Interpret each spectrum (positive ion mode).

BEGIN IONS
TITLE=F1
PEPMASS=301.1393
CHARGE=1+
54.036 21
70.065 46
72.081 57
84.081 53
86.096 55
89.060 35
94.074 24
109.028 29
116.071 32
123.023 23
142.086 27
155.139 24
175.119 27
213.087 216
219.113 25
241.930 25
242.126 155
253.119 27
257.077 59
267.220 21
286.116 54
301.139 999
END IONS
Tentative composition C13H21N2O6+. Retention time: 0.5 min.
Peak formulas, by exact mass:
301.139 = C13H21N2O6+ precursor
286.116 = C12H18N2O6+•
257.077 = C10H13N2O6+ loss of C3H8
253.119 = C12H17N2O4+ loss of CH4O2
242.126 = C11H18N2O4+•
219.113 = C12H15N2O2+ loss of CH6O4
213.087 = C9H13N2O4+ loss of C4H8O2
142.086 = C7H12NO2+
116.071 = C5H10NO2+
109.028 = C6H5O2+
89.060 = C4H9O2+
86.096 = C5H12N+
84.081 = C5H10N+
72.081 = C4H10N+
70.065 = C4H8N+

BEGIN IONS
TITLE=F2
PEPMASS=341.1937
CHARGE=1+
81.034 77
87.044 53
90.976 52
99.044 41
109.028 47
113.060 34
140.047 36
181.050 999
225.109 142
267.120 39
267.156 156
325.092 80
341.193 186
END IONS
Fragments with one fitting formula: 87.044 C4H7O2+, 81.034 C5H5O+. No formula scored well. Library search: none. Retention time: 2.8 min.

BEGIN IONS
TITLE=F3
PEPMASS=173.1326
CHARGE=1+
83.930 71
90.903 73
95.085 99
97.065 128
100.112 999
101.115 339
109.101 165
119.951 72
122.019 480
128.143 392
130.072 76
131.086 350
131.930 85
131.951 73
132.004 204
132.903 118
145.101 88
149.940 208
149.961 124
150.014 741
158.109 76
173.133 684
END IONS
Tentative composition C13H17+. Another ion of the same compound would help confirm this. Some main peaks are unassigned, so the spectrum may be mixed. Retention time: 2.9 min.

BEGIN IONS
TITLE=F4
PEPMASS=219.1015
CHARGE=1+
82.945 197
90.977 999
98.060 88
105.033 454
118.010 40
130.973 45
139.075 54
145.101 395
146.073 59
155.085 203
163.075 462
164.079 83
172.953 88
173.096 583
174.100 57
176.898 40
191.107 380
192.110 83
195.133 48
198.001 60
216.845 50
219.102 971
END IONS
Ion formula C13H15O3+; adduct and structure open. Class: Phenylpropanoic acids. Retention time: 3.5 min.
Ranked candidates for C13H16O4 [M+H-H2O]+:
30% Ibuprofen carboxy acid, CC(Cc1ccc(C(C)C(=O)O)cc1)C(=O)O
70% something else
Peak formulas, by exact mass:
219.102 = C13H15O3+ precursor
191.107 = C12H15O2+ loss of CO
173.096 = C12H13O+ loss of CH2O2
163.075 = C10H11O2+ loss of C3H4O
155.085 = C12H11+ loss of CH2O2 + H2O
145.101 = C11H13+ loss of C2H2O3
139.075 = C8H11O2+ loss of C5H4O
105.033 = C7H5O+

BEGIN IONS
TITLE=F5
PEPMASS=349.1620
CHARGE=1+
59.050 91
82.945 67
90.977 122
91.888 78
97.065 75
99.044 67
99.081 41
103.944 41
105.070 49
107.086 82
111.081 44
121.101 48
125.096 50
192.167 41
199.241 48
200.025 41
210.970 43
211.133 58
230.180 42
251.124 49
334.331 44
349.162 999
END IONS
Tentative composition C17H26NaO6+. Another ion of the same compound would help confirm this. Retention time: 3.5 min.
Peak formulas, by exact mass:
349.162 = C17H26NaO6+ precursor
211.133 = C12H19O3+
125.096 = C8H13O+
121.101 = C9H13+
111.081 = C7H11O+
107.086 = C8H11+
105.070 = C8H9+
99.081 = C6H11O+
99.044 = C5H7O2+
97.065 = C6H9O+
59.050 = C3H7O+

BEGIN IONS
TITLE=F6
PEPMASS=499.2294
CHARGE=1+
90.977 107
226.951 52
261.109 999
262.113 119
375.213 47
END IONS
Tentative composition C26H36NaO8+. Retention time: 3.8 min.
Peak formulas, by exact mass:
261.109 = C13H18NaO4+

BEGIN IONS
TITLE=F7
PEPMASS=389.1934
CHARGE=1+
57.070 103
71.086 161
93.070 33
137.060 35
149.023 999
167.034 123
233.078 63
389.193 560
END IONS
Candidate ion formulas, none certain: C15H34O9P+ (73% of fragment height); C20H30NaO6+ (73% of fragment height); C17H34KO7+ (73% of fragment height). The first would be C15H33O9P as [M+H]+. If C15H34O9P+: assigned ions: 233.078 C6H18O7P+, 167.034 C8H7O4+, 149.023 C8H5O3+, 71.086 C5H11+, 57.070 C4H9+. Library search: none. Retention time: 4.8 min.

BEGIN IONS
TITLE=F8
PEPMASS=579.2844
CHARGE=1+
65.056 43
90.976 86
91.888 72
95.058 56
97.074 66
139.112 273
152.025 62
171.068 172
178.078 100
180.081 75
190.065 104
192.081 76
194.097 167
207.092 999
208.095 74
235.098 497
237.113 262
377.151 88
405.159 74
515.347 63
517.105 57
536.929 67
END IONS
Tentative composition C31H40ClN6O3+. Retention time: 5.3 min.
Peak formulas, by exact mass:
405.159 = C22H22ClN6+
237.113 = C14H13N4+
235.098 = C14H11N4+
207.092 = C14H11N2+
194.097 = C14H12N+
192.081 = C14H10N+
190.065 = C14H8N+
180.081 = C13H10N+
171.068 = C8H12ClN2+
139.112 = C9H15O+

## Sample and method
Source: Homo sapiens
Instrument: Q Exactive
Study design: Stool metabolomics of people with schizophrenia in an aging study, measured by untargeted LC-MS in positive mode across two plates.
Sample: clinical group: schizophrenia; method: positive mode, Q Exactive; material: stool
Dataset: Schizophrenia and aging study
Accession: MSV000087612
